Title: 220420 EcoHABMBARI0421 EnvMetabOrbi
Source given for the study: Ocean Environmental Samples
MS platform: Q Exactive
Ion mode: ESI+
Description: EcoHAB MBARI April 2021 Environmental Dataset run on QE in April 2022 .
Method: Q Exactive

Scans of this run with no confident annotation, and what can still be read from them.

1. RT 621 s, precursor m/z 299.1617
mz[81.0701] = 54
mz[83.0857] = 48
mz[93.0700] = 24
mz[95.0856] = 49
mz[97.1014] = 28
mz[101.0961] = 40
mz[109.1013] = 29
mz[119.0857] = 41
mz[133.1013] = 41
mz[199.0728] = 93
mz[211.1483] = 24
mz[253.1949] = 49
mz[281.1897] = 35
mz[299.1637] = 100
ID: Tentative composition C17H24NaO3+. Another ion of the same compound would help confirm this. (p = 0.59).
Peak formulas, by exact mass: 81.0701 C6H9+ | 83.0857 C6H11+ | 93.0700 C7H9+ | 95.0856 C7H11+ | 97.1014 C7H13+ | 101.0961 C6H13O+ | 109.1013 C8H13+ | 119.0857 C9H11+ | 133.1013 C10H13+ | 199.0728 C11H12NaO2+ | 211.1483 C16H19+ | 299.1637 C17H24NaO3+ (precursor)

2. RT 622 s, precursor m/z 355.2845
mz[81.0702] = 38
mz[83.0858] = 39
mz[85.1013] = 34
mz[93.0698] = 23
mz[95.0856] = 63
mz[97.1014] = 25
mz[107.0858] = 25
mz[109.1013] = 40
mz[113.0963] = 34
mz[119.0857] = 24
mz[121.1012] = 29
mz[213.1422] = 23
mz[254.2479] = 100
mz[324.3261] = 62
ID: Fragments with one fitting formula: 121.1012 C9H13+, 119.0857 C9H11+, 113.0963 C7H13O+, 109.1013 C8H13+, 107.0858 C8H11+, 97.1014 C7H13+, 95.0856 C7H11+, 93.0698 C7H9+, 85.1013 C6H13+, 83.0858 C6H11+, 81.0702 C6H9+. No confident formula. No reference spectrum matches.

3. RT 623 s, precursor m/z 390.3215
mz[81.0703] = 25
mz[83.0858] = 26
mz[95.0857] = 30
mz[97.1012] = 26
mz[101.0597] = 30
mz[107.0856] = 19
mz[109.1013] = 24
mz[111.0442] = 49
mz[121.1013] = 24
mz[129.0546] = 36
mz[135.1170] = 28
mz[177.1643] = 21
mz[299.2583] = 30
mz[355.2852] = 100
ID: Likely the lipid MG 18:1;O (C21H40O5, [M+NH4]+). (p = 0.73).
Peak formulas, by exact mass: 81.0703 C6H9+ | 83.0858 C6H11+ | 95.0857 C7H11+ | 97.1012 C7H13+ | 101.0597 C5H9O2+ | 107.0856 C8H11+ | 109.1013 C8H13+ | 111.0442 C6H7O2+ | 121.1013 C9H13+ | 129.0546 C6H9O3+ | 135.1170 C10H15+ | 177.1643 C13H21+ | 299.2583 C18H35O3+ | 355.2852 C21H39O4+

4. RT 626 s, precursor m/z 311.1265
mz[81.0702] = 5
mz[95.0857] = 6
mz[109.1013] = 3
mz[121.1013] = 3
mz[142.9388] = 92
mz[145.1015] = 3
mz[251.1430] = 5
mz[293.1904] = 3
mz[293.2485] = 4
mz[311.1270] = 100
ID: Fragments with one fitting formula: 95.0857 C7H11+, 81.0702 C6H9+. No confident formula. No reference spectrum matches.

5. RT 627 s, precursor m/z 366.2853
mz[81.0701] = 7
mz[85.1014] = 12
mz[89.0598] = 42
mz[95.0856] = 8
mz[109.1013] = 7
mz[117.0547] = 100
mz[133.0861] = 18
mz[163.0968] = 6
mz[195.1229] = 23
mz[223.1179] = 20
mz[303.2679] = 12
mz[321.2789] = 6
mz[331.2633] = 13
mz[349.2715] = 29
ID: Likely formula C18H36O6 ([M+NH4]+, ion C18H40NO6+). (p = 0.88).
Peak formulas, by exact mass: 81.0701 C6H9+ | 85.1014 C6H13+ | 89.0598 C4H9O2+ | 95.0856 C7H11+ | 109.1013 C8H13+ | 117.0547 C5H9O3+ | 133.0861 C6H13O3+ | 163.0968 C7H15O4+ | 195.1229 C8H19O5+ | 223.1179 C9H19O6+

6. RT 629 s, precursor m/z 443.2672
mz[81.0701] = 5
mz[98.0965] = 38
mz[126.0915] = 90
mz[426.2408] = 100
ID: Losses from the precursor: NH3 to 426.2408. Fragments with one fitting formula: 126.0915 C7H12NO+, 98.0965 C6H12N+, 81.0701 C6H9+. Candidate ion formulas, none certain: C27H36N2NaO2+ (score 0.44, explains 95%); C23H40ClN2O4+ (score 0.18, explains 95%). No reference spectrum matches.

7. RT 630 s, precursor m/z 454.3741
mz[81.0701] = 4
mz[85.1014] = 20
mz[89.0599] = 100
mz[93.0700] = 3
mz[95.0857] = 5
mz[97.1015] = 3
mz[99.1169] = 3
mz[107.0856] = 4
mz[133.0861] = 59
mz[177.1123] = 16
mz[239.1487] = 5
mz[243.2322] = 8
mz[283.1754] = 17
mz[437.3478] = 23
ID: Tentatively CCCCCCCCCCCOCCOCCOCCOCCOCCOCCO or a related isomer (C23H48O7, [M+NH4]+). Class: Organooxygen compounds. (p = 0.65).
Peak formulas, by exact mass: 85.1014 C6H13+ | 89.0599 C4H9O2+ | 95.0857 C7H11+ | 107.0856 C8H11+ | 133.0861 C6H13O3+ | 177.1123 C8H17O4+ | 239.1487 C10H23O6+ | 243.2322 C15H31O2+ | 283.1754 C12H27O7+ | 437.3478 C23H49O7+
Chance of each structure for C23H48O7 [M+NH4]+: 65% CCCCCCCCCCCOCCOCCOCCOCCOCCOCCO | 35% not listed

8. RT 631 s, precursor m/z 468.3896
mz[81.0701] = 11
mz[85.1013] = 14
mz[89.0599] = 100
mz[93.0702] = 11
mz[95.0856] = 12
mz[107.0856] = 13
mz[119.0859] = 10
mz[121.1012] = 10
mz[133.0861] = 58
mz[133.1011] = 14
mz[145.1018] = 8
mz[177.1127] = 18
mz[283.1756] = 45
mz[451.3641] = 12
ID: Tentative composition C24H54NO7+. This spectrum alone may not be enough to confirm it. (p = 0.63).
Peak formulas, by exact mass: 81.0701 C6H9+ | 85.1013 C6H13+ | 93.0702 C7H9+ | 95.0856 C7H11+ | 107.0856 C8H11+ | 119.0859 C9H11+ | 121.1012 C9H13+ | 133.1011 C10H13+ | 145.1018 C11H13+ | 283.1756 C12H27O7+ | 451.3641 C24H51O7+

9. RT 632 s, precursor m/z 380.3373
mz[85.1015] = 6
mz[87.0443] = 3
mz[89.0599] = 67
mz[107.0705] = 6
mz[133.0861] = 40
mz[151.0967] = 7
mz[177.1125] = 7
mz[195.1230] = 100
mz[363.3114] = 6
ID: Tentatively 3,6,9,12-Tetraoxatetracosan-1-ol, CCCCCCCCCCCCOCCOCCOCCOCCO or a related isomer (C20H42O5, [M+NH4]+). Class: Organooxygen compounds. (p = 0.69).
Peak formulas, by exact mass: 85.1015 C6H13+ | 107.0705 C4H11O3+ | 151.0967 C6H15O4+ | 195.1230 C8H19O5+ | 363.3114 C20H43O5+
Chance of each structure for C20H42O5 [M+NH4]+: 69% 3,6,9,12-Tetraoxatetracosan-1-ol, CCCCCCCCCCCCOCCOCCOCCOCCO | 9% 2-[2-[2-(2-dodecan-2-yloxyethoxy)ethoxy]ethoxy]ethanol, CCCCCCCCCCC(C)OCCOCCOCCOCCO | 6% 2-[2-[2-(2-dodecan-3-yloxyethoxy)ethoxy]ethoxy]ethanol, CCCCCCCCCC(CC)OCCOCCOCCOCCO | 16% not listed

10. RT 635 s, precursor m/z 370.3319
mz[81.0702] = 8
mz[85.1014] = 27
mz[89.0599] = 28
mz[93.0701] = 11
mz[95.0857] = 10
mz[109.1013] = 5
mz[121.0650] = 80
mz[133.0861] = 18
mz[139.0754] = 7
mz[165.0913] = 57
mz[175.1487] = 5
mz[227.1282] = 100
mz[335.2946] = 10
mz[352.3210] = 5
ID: Tentative composition C22H44NO3+. (p = 0.69).
Peak formulas, by exact mass: 81.0702 C6H9+ | 85.1014 C6H13+ | 93.0701 C7H9+ | 95.0857 C7H11+ | 109.1013 C8H13+ | 121.0650 C8H9O+ | 139.0754 C8H11O2+ | 165.0913 C10H13O2+ | 175.1487 C13H19+ | 335.2946 C22H39O2+ | 352.3210 C22H42NO2+

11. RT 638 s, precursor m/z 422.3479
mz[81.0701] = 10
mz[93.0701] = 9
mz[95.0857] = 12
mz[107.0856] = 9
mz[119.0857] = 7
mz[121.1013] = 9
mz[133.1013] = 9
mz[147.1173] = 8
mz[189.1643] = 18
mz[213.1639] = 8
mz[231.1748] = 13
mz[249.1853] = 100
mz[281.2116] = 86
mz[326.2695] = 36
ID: Fragments with one fitting formula: 147.1173 C11H15+, 133.1013 C10H13+, 121.1013 C9H13+, 119.0857 C9H11+, 107.0856 C8H11+, 95.0857 C7H11+, 93.0701 C7H9+, 81.0701 C6H9+. Candidate ion formulas, none certain: C22H48NO6+ (score 0.27, explains 74%). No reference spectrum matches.

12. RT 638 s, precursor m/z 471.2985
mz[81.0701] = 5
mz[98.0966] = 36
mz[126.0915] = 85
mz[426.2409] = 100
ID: Losses from the precursor: C2H7N to 426.2409. Fragments with one fitting formula: 126.0915 C7H12NO+, 98.0966 C6H12N+, 81.0701 C6H9+. Candidate ion formulas, none certain: C29H40N2NaO2+ (score 0.18, explains 100%); C25H44ClN2O4+ (score 0.13, explains 100%). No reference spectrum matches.

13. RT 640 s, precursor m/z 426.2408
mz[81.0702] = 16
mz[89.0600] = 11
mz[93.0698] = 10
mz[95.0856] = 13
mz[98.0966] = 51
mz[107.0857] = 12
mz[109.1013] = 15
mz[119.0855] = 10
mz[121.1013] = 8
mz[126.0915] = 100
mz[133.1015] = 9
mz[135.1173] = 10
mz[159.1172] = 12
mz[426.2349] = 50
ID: Candidate ion formulas, none certain: C22H37NO5P+ (score 0.72, explains 93%). If right, neutral C22H36NO5P, [M+H]+. Under C22H37NO5P+: assigned ions: 159.1172 C12H15+, 135.1173 C10H15+, 133.1015 C10H13+, 126.0915 C7H12NO+, 121.1013 C9H13+, 119.0855 C9H11+, 109.1013 C8H13+, 107.0857 C8H11+, 98.0966 C6H12N+, 95.0856 C7H11+, 93.0698 C7H9+, 81.0702 C6H9+. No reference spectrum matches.

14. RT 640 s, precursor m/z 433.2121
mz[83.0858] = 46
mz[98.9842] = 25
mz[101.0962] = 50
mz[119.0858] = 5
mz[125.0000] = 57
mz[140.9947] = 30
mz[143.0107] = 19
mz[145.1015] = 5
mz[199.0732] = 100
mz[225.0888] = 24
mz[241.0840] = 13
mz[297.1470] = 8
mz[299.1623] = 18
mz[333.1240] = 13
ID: Fragments with one fitting formula: 145.1015 C11H13+, 119.0858 C9H11+, 101.0962 C6H13O+, 83.0858 C6H11+. No confident formula. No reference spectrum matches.

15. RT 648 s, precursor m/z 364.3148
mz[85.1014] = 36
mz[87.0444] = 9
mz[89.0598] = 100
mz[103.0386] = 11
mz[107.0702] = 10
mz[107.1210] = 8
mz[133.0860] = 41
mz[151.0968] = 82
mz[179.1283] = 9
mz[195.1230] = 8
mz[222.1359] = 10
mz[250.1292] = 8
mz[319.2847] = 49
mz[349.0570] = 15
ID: Fragments with one fitting formula: 151.0968 C6H15O4+, 133.0860 C6H13O3+, 107.0702 C4H11O3+, 103.0386 C4H7O3+, 89.0598 C4H9O2+, 87.0444 C4H7O2+, 85.1014 C6H13+. Commonly read as 133.0860 (polyethylene glycol unit), 89.0598 (polyethylene glycol unit), though other structures fit. No confident formula. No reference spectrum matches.
